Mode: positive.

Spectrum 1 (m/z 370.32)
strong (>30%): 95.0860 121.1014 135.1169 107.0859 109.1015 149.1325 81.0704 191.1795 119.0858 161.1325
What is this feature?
By mass alone: 161.1325 C12H17+, 149.1325 C11H17+, 119.0858 C9H11+, 109.1015 C8H13+, 107.0859 C8H11+, 95.0860 C7H11+, 81.0704 C6H9+. Formula: undetermined. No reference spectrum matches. tR 470 s.

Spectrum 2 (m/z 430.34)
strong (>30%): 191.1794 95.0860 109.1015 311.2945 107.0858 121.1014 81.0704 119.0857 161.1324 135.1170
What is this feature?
Ion C28H45O3+, likely [M+H]+ of C28H44O3; structure open. The selected precursor is its M+1 isotope peak. tR 470 s.

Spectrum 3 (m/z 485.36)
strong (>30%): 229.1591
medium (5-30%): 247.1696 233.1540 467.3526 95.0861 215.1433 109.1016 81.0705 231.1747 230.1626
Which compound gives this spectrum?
By mass alone: 109.1016 C8H13+, 95.0861 C7H11+, 81.0705 C6H9+. Formula: undetermined. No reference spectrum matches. tR 470 s.

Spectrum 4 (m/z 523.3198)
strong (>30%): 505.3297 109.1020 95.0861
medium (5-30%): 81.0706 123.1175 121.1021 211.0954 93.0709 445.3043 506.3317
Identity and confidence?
By mass alone: 123.1175 C9H15+, 95.0861 C7H11+. Formula: undetermined. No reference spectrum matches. tR 471 s.

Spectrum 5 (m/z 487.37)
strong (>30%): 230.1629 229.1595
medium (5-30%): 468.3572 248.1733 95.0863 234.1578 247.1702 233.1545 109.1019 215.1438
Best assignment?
By mass alone: 109.1019 C8H13+, 95.0863 C7H11+. Formula: undetermined. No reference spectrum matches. tR 472 s.

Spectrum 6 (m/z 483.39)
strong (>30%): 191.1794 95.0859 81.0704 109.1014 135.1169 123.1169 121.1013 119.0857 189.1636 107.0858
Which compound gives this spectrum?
By mass alone: 123.1169 C9H15+, 119.0857 C9H11+, 109.1014 C8H13+, 107.0858 C8H11+, 95.0859 C7H11+, 81.0704 C6H9+. Formula: undetermined. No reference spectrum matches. tR 472 s.

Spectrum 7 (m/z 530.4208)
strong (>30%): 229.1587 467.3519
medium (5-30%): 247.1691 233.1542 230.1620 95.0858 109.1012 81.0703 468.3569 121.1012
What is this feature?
By mass alone: 109.1012 C8H13+, 95.0858 C7H11+, 81.0703 C6H9+. Formula: undetermined. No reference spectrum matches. tR 472 s.

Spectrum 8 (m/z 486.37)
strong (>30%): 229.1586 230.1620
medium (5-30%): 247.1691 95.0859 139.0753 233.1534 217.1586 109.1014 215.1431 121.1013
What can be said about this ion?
By mass alone: 109.1014 C8H13+, 95.0859 C7H11+. Formula: undetermined. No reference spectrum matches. tR 474 s.

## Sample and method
Sample origin: Euphorbiaceae
Acquired on: Q-Exactive Plus
Preparation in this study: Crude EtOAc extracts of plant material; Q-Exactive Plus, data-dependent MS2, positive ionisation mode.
Method: Q-Exactive Plus, ddMS2, positive mode
Setting: New Caledonia
Extract: ethyl acetate
Material: plant crude extract
Study: New Caledonian Euphorbiaceae part1
